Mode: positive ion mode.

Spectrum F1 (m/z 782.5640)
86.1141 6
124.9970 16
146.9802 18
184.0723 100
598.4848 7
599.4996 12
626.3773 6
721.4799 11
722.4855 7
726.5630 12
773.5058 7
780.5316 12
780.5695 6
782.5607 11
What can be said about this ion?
Likely formula C44H80NO8P ([M+H]+, ion C44H81NO8P+). Class: Glycerophospholipids. Estimated probability 0.77. Eluted at 479 s.
Annotated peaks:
  m/z 599.4996 C39H67O4+ loss of C5H14NO4P
  m/z 626.3773 C33H57NO8P+ loss of C11H24
  m/z 782.5607 C44H81NO8P+ precursor

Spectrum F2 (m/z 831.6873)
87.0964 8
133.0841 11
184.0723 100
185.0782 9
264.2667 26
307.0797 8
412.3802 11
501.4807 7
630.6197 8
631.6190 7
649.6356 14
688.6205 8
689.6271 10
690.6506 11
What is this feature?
Ion formula probably C47H96N2O7P+. This scan alone may not settle the call. Estimated probability 0.68. Eluted at 479 s.
Annotated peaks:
  m/z 264.2667 C18H34N+
  m/z 630.6197 C42H80NO2+
  m/z 688.6205 C44H82NO4+ loss of C3H14NO3P
  m/z 690.6506 C41H89NO4P+ loss of C6H7NO3

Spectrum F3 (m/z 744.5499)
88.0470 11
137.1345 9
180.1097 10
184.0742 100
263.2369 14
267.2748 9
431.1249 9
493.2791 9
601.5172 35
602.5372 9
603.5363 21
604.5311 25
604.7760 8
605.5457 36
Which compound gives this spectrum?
Ion formula probably C41H79NO8P+. Estimated probability 0.58. Eluted at 482 s.
Annotated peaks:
  m/z 263.2369 C18H31O+
  m/z 601.5172 C39H69O4+ loss of C2H10NO4P
  m/z 603.5363 C39H71O4+ loss of C2H8NO4P
  m/z 604.5311 C38H70NO4+ loss of C3H9O4P
  m/z 605.5457 C39H73O4+ loss of C2H6NO4P

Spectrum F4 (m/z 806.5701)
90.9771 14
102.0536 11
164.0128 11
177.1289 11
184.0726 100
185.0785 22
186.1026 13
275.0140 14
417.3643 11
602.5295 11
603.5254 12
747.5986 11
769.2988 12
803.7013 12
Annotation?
Likely the lipid PC 38:6 (C46H80NO8P, [M+H]+). Estimated probability 0.75. Eluted at 485 s.
Annotated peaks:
  m/z 102.0536 C4H8NO2+

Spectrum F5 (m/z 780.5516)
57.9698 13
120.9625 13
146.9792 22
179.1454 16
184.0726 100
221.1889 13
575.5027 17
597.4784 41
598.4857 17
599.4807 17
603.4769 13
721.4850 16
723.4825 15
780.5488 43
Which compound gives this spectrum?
Likely formula C44H80NO9P ([M+H-H2O]+, ion C44H79NO8P+). Class: Glycerophospholipids. Estimated probability 0.89. Eluted at 490 s.
Annotated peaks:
  m/z 221.1889 C15H25O+
  m/z 575.5027 C37H67O4+
  m/z 780.5488 C44H79NO8P+ precursor

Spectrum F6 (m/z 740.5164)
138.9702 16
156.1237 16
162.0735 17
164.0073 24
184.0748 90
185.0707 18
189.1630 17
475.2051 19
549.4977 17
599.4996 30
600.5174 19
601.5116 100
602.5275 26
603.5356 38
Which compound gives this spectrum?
Ion formula probably C41H75NO8P+. This scan alone may not settle the call. Estimated probability 0.80. Eluted at 494 s.
Annotated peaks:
  m/z 189.1630 C14H21+
  m/z 599.4996 C39H67O4+ loss of C2H8NO4P
  m/z 603.5356 C39H71O4+ loss of C2H4NO4P

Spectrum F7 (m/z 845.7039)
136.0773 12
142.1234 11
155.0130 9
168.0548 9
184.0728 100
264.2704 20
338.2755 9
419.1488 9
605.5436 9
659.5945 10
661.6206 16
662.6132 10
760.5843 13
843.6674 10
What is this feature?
Tentatively the lipid PC O-40:2 (C48H94NO7P, [M+NH4]+). This scan alone may not settle the call. Estimated probability 0.68. Eluted at 495 s.
Annotated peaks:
  m/z 142.1234 C8H16NO+
  m/z 662.6132 C39H85NO4P+ loss of C9H13NO3

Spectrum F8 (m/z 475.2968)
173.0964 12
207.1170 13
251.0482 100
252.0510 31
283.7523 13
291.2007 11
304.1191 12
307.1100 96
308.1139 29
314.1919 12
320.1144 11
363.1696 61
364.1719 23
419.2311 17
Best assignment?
Ion formula probably C28H44O4P+. Eluted at 498 s.

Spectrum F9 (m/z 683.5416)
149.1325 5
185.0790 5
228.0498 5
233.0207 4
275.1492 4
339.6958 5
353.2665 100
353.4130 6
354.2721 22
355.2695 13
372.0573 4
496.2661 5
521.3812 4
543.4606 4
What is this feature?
The ion is C38H76NaO8+. This scan alone may not settle the call. Estimated probability 0.92. Eluted at 505 s.
Annotated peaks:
  m/z 149.1325 C11H17+
  m/z 275.1492 C13H23O6+
  m/z 353.4130 C25H53+
  m/z 543.4606 C32H63O6+ loss of C6H13NaO2

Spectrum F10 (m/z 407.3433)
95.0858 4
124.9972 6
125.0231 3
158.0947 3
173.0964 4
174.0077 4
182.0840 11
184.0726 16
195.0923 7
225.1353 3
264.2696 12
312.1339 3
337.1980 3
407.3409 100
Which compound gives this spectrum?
By mass alone: 95.0858 C7H11+. Eluted at 516 s.

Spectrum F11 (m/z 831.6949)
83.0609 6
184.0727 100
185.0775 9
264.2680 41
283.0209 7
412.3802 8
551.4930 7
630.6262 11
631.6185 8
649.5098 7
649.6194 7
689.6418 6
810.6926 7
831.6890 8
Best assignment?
Ion formula probably C47H96N2O7P+. Estimated probability 0.75. Eluted at 523 s.
Annotated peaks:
  m/z 83.0609 C4H7N2+
  m/z 264.2680 C18H34N+
  m/z 649.5098 C36H74O7P+ loss of C11H22N2
  m/z 831.6890 C47H96N2O7P+ precursor

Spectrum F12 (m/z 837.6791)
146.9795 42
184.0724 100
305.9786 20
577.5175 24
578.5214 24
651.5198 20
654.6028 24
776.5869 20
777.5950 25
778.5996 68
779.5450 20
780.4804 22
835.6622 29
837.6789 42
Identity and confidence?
Ion formula probably C49H94N2O6P+. This scan alone may not settle the call. Eluted at 544 s.

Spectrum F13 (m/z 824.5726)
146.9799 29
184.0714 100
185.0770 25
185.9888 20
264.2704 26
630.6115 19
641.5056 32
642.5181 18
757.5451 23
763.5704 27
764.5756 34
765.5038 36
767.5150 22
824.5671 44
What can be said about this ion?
Ion formula probably C44H84NNaO9P+. This scan alone may not settle the call. Estimated probability 0.70. Eluted at 545 s.
Annotated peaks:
  m/z 765.5038 C41H75NaO9P+ loss of C3H9N
  m/z 767.5150 C41H77NaO9P+ loss of C3H7N
  m/z 824.5671 C44H84NNaO9P+ precursor

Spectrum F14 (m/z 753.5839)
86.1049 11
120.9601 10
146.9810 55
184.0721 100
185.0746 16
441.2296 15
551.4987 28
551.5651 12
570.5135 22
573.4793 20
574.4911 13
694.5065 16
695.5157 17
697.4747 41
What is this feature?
Ion formula probably C41H83N2NaO6P+. Estimated probability 0.67. Eluted at 546 s.
Annotated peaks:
  m/z 694.5065 C38H74NNaO6P+ loss of C3H9N

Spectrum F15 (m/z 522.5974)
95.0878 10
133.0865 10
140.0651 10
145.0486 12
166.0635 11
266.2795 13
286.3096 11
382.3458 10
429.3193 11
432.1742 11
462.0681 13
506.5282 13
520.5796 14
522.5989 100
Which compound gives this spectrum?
Ion formula probably C36H76N+. Eluted at 556 s.

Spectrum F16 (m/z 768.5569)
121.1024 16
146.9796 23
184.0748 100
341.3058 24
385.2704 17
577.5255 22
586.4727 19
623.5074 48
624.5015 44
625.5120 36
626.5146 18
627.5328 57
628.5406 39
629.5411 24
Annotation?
Ion formula probably C43H79NO8P+. Estimated probability 0.75. Eluted at 565 s.
Annotated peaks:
  m/z 341.3058 C21H41O3+
  m/z 577.5255 C34H74O4P+ loss of C9H5NO4
  m/z 627.5328 C41H71O4+ loss of C2H8NO4P
  m/z 628.5406 C37H75NO4P+ loss of C6H4O4

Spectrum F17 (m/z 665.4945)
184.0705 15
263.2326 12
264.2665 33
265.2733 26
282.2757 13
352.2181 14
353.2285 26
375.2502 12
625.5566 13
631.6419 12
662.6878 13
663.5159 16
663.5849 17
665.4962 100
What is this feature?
Ion formula probably C35H71NO8P+. The selected precursor is its M+1 isotope peak. Eluted at 568 s.

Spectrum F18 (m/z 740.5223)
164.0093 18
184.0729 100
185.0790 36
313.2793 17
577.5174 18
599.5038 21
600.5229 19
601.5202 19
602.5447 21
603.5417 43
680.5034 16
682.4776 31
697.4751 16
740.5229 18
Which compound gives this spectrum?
Ion formula probably C41H75NO8P+. Estimated probability 0.83. Eluted at 571 s.
Annotated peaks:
  m/z 164.0093 C4H7NO4P+
  m/z 577.5174 C37H69O4+ loss of C4H6NO4P
  m/z 599.5038 C39H67O4+ loss of C2H8NO4P
  m/z 601.5202 C39H69O4+ loss of C2H6NO4P
  m/z 682.4776 C38H69NO7P+ loss of C3H6O
  m/z 697.4751 C39H70O8P+ loss of C2H5N
  m/z 740.5229 C41H75NO8P+ precursor

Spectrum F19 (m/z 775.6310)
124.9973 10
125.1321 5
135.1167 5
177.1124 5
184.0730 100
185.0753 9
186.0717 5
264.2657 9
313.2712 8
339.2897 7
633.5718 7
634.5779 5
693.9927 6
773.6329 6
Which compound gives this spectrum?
Likely formula C43H87N2O7P ([M+H]+, ion C43H88N2O7P+). Estimated probability 0.84. Eluted at 571 s.
Annotated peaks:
  m/z 124.9973 C4HN2O3+
  m/z 125.1321 C9H17+
  m/z 135.1167 C10H15+
  m/z 264.2657 C18H34N+
  m/z 313.2712 C19H37O3+
  m/z 634.5779 C40H76NO4+ loss of C3H12NO3P

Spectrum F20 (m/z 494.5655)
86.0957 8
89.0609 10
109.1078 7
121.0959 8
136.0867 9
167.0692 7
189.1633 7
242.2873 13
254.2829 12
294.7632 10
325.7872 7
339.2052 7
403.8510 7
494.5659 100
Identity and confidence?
Ion formula probably C34H72N+. This scan alone may not settle the call. Eluted at 580 s.

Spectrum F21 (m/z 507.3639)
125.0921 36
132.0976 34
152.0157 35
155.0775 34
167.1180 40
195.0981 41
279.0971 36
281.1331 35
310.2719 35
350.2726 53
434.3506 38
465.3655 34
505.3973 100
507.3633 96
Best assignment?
Ion formula probably C28H52NaO6+. This spectrum alone may not be enough to confirm it. Much of the strong signal is not assigned to this ion. Eluted at 581 s.

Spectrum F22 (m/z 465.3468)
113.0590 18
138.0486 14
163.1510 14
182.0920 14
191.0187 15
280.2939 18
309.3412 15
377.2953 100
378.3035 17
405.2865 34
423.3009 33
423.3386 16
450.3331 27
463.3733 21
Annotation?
Neutral losses: C3H6 to 423.3009. Candidate ion formulas, none certain: C30H45N2O2+, score 0.22. Eluted at 581 s.

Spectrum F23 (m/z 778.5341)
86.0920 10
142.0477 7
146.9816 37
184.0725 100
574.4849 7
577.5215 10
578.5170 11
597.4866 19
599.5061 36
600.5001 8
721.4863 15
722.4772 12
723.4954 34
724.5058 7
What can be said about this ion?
Likely formula C44H76NO8P ([M+H]+, ion C44H77NO8P+). Class: Glycerophospholipids. Estimated probability 0.83. Eluted at 582 s.
Annotated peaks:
  m/z 600.5001 C38H66NO4+ loss of C6H11O4P
  m/z 722.4772 C40H69NO8P+ loss of C4H8
  m/z 723.4954 C41H72O8P+ loss of C3H5N
  m/z 724.5058 C44H71NO5P+ loss of 3 H2O

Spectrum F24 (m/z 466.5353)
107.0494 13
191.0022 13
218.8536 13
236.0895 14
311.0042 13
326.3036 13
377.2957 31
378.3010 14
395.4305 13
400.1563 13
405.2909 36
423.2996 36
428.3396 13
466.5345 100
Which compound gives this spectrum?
Ion formula probably C32H68N+. This scan alone may not settle the call. Much of the strong signal is not assigned to this ion. Eluted at 582 s.

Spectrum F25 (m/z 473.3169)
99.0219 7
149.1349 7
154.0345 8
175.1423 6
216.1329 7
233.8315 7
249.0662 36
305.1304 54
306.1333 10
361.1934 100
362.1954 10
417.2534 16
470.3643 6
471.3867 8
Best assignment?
Likely formula C29H45O3P ([M+H]+, ion C29H46O3P+). Class: Benzene and substituted derivatives. Estimated probability 0.89. Eluted at 586 s.
Structure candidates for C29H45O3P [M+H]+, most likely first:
  0.25 CC(C)(C)c1ccc(OP(C)(=O)Oc2ccc(C(C)(C)C)cc2C(C)(C)C)c(C(C)(C)C)c1
  0.14 bis(2,4-ditert-butylphenyl) methyl phosphite, COP(Oc1ccc(C(C)(C)C)cc1C(C)(C)C)Oc1ccc(C(C)(C)C)cc1C(C)(C)C
  0.11 Cc1cc(C(C)(C)C)c(OP(O)Oc2ccc(C(C)(C)C)cc2C(C)(C)C)c(C(C)(C)C)c1
  0.50 not listed
Annotated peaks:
  m/z 249.0662 C13H14O3P+
  m/z 305.1304 C17H22O3P+ loss of C12H24
  m/z 361.1934 C21H30O3P+ loss of C8H16
  m/z 417.2534 C25H38O3P+ loss of C4H8

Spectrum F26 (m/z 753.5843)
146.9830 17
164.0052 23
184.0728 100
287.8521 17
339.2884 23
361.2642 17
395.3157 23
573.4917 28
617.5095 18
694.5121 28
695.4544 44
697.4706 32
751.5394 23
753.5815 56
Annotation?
Ion formula probably C43H82N2O6P+. This scan alone may not settle the call. Eluted at 589 s.

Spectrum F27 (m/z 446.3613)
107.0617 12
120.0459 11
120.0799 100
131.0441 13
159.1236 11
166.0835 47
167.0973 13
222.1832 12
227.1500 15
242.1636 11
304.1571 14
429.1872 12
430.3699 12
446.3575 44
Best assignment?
Likely formula C28H47NO3 ([M+H]+, ion C28H48NO3+). Eluted at 590 s.

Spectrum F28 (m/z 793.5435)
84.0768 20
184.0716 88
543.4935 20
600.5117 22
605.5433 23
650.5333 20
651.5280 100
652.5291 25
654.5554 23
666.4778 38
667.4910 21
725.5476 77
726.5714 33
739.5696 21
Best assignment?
Ion formula probably C44H78N2O8P+. This scan alone may not settle the call. Eluted at 594 s.

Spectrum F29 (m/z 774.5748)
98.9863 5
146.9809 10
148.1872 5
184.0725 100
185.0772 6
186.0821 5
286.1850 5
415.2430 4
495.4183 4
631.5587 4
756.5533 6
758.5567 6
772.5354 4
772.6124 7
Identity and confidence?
Ion formula probably C41H81N3O8P+. Another ion of the same compound would help confirm this. Estimated probability 0.51. Eluted at 597 s.

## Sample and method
Study organism: Homo sapiens
MS platform: maXis
Preparation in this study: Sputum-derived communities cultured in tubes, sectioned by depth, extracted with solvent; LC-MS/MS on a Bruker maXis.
Material: sputum culture section
Treatment: untreated
Study: 3D WinCF Tubes
Accession: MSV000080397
